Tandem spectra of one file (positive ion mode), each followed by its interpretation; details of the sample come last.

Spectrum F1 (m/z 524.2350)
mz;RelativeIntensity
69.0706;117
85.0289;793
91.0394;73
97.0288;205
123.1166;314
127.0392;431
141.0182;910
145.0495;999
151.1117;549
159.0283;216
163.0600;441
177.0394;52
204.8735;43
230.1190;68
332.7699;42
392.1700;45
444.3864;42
Ion C22H38NO13+, likely [M+NH4]+ of C22H34O13; structure open. This scan alone may not settle the call. tR 302 s.

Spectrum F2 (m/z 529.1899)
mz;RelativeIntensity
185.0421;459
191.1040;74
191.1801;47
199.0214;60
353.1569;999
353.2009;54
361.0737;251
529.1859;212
Ion formula probably C24H33O13+. This ion alone may not settle the call. tR 303 s.

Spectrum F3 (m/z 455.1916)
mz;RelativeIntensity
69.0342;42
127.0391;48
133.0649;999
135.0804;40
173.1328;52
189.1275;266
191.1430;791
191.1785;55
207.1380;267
Ion formula probably C22H31O10+. tR 303 s.

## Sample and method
Species: Pereskia grandifolia
MS platform: Orbitrap Fusion
Setting: botanical garden, adult live plants
Material: leaf
Title: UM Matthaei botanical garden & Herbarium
Keywords: Plant peptides
